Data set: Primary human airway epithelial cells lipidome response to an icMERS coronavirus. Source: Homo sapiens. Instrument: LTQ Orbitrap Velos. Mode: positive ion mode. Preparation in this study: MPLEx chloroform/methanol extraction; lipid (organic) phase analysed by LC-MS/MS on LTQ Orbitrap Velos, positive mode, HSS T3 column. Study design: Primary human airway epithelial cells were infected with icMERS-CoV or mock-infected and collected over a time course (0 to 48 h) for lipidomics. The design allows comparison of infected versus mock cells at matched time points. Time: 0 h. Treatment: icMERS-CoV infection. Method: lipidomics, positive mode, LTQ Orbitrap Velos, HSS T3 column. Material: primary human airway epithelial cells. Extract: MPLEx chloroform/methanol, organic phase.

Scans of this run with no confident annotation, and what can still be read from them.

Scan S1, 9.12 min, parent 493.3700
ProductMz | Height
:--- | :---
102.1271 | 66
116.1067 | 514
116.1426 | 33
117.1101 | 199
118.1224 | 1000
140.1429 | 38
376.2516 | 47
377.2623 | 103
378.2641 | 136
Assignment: Small ions: 118.1224 C6H16NO+, 116.1067 C6H14NO+, 102.1271 C6H16N+. Formula: undetermined. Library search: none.

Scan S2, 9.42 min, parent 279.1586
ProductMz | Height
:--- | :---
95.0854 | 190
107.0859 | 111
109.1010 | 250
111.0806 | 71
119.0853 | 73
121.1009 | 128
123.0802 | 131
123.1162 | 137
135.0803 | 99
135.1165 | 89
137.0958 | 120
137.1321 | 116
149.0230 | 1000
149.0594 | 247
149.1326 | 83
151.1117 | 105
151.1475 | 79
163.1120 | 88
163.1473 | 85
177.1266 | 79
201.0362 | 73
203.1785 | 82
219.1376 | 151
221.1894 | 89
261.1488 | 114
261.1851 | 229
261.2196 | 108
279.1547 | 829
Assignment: Ion C16H23O4+, likely [M+H]+ of C16H22O4; structure open. Likely class: Benzene and substituted derivatives. Confidence 0.89.
Peaks:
95.0854 C7H11+
107.0859 C8H11+
109.1010 C8H13+
111.0806 C7H11O+
119.0853 C9H11+
121.1009 C9H13+
123.0802 C8H11O+
123.1162 C9H15+
135.0803 C9H11O+
135.1165 C10H15+
137.0958 C9H13O+
137.1321 C10H17+
149.0230 C8H5O3+
149.0594 C9H9O2+
149.1326 C11H17+
151.1117 C10H15O+
151.1475 C11H19+
163.1120 C11H15O+
163.1473 C12H19+
177.1266 C12H17O+
219.1376 C14H19O2+ (loss of C2H4O2)
261.1488 C16H21O3+ (loss of H2O)

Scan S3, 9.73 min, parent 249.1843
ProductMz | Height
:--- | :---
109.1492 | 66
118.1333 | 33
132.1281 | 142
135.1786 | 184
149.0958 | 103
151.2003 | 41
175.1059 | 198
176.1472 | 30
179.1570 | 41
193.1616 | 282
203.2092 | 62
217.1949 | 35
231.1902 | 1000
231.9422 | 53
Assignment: The ion is C16H25O2+. A better scan would help confirm this. Some main peaks are unassigned, so the spectrum may be mixed.

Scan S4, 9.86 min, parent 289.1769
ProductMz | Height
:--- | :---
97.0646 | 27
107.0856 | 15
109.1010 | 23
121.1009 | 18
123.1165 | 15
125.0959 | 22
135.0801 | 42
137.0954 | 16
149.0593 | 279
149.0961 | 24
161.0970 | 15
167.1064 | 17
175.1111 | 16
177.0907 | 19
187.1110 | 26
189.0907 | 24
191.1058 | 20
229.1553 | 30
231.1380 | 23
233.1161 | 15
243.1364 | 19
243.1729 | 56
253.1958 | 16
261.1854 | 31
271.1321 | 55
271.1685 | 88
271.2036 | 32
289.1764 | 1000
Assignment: Neutral losses: CH2O2 to 243.1729. Small ions: 149.0961 C10H13O+, 135.0801 C9H11O+, 125.0959 C8H13O+, 123.1165 C9H15+, 121.1009 C9H13+, 109.1010 C8H13+, 107.0856 C8H11+, 97.0646 C6H9O+. Formula: undetermined. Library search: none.

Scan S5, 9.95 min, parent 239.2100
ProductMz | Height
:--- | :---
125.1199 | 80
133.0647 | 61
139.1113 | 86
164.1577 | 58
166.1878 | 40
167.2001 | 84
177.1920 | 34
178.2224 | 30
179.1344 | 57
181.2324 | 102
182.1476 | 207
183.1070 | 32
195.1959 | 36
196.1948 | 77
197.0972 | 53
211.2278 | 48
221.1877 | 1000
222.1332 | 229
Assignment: The ion is C14H27N2O+. A better scan would help confirm this. Some main peaks are unassigned, so the spectrum may be mixed.

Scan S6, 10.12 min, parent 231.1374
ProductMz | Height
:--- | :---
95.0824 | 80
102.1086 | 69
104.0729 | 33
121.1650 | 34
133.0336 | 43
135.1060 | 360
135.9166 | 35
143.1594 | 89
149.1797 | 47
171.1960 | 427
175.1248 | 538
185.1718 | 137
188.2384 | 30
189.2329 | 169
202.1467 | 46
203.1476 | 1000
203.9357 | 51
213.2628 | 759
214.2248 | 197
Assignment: The ion is C15H19O2+. A better scan would help confirm this. Some main peaks are unassigned, so the spectrum may be mixed.

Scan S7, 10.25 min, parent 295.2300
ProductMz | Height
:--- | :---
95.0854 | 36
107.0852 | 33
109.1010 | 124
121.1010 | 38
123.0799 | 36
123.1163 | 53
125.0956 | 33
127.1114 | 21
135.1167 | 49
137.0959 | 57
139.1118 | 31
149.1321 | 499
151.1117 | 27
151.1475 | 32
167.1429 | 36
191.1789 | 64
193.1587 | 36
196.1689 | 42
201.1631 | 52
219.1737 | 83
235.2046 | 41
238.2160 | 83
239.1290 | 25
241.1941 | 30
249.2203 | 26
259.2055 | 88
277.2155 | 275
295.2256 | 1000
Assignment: Small ions: 95.0854 C7H11+. Formula: undetermined. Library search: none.

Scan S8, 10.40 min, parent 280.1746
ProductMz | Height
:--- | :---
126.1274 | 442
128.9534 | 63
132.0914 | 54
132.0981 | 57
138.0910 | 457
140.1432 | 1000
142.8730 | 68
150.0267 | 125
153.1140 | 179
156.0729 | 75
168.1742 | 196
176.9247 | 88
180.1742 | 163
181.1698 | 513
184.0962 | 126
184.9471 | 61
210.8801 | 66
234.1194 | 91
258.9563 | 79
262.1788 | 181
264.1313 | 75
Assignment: Small ions: 140.1432 C9H18N+, 138.0910 C8H12NO+, 126.1274 C8H16N+. Formula: undetermined. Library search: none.

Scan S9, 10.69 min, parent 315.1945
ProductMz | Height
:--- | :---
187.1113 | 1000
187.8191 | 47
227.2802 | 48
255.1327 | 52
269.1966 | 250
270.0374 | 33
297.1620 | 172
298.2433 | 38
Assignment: Ion C20H27O3+, likely [M+H]+ of C20H26O3; structure open. Confidence 0.81.
Peaks:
187.1113 C13H15O+
Candidates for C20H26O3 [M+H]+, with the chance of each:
CC(C)c1ccc2c(c1)C(=O)CC1C(C)(C(=O)O)CCCC21C: 0.31
none of these: 0.69

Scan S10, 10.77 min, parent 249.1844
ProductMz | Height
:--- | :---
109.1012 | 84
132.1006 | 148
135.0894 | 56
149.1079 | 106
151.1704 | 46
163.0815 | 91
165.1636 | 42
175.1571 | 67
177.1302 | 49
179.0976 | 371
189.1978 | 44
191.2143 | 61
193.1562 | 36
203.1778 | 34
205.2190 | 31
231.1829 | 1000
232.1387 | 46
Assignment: The ion is C16H25O2+. A better scan would help confirm this. Some main peaks are unassigned, so the spectrum may be mixed.

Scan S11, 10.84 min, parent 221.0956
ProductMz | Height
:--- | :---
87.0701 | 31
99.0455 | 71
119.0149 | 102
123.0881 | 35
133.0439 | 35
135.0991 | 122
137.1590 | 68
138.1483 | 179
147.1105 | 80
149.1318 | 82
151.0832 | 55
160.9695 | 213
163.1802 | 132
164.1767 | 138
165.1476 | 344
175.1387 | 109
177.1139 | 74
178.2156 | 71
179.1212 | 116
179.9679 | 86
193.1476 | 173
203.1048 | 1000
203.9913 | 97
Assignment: The ion is C16H13O+. A better scan would help confirm this. Some main peaks are unassigned, so the spectrum may be mixed.

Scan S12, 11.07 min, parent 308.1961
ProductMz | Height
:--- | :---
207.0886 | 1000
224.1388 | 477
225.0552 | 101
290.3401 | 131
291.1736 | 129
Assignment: Ion C16H26N3O3+, likely [M+H]+ of C16H25N3O3; structure open. A better scan would help confirm this. Confidence 0.91.
Peaks:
207.0886 C11H13NO3+•
224.1388 C11H18N3O2+ (loss of C5H8O)

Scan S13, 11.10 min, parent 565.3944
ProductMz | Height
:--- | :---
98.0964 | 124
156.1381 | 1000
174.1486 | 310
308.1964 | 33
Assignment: Small ions: 174.1486 C9H20NO2+, 156.1381 C9H18NO+, 98.0964 C6H12N+. Tentative formulas, best first: C30H53N4O6+, score 0.36. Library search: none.

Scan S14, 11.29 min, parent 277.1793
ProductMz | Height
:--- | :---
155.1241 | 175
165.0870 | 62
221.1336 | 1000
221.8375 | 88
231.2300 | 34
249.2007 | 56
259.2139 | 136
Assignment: The ion is C17H25O3+. A better scan would help confirm this.

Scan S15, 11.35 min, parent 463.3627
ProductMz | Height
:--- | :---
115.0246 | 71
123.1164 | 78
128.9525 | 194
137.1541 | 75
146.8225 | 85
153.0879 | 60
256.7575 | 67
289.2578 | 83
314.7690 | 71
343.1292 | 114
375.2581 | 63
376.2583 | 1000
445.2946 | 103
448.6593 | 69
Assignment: Small ions: 123.1164 C9H15+. Tentative formulas, best first: C26H47N4O3+, score 0.09. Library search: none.

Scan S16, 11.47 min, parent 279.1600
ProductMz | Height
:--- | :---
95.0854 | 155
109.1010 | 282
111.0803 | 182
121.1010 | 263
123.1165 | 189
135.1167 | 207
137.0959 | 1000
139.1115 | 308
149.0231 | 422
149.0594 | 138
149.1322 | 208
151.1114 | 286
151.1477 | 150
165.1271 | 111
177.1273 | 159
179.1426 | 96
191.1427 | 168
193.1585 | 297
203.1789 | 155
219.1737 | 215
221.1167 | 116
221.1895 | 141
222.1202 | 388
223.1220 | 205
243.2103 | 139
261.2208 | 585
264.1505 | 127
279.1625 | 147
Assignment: Small ions: 165.1271 C11H17O+, 151.1477 C11H19+, 151.1114 C10H15O+, 149.1322 C11H17+, 139.1115 C9H15O+, 137.0959 C9H13O+, 135.1167 C10H15+, 123.1165 C9H15+, 121.1010 C9H13+, 111.0803 C7H11O+, 109.1010 C8H13+, 95.0854 C7H11+. Formula: undetermined. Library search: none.

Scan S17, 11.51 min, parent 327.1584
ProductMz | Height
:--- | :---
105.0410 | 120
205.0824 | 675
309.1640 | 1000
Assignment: The ion is C20H23O4+. A better scan would help confirm this. Some main peaks are unassigned, so the spectrum may be mixed.

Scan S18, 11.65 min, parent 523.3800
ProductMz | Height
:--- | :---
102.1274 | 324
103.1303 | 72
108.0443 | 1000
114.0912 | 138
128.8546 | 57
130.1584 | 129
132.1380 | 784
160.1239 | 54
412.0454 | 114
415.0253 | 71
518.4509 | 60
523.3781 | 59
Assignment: Small ions: 132.1380 C7H18NO+, 130.1584 C8H20N+, 114.0912 C6H12NO+, 108.0443 C6H6NO+, 102.1274 C6H16N+. Formula: undetermined. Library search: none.

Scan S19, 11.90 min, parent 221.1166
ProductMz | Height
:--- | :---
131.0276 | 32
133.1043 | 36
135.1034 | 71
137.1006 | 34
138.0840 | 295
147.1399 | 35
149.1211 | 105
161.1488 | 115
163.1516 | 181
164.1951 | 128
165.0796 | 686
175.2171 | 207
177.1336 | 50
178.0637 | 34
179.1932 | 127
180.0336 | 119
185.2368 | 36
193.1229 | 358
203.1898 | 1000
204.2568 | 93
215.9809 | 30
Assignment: The ion is C13H17O3+. A better scan would help confirm this. Some main peaks are unassigned, so the spectrum may be mixed.
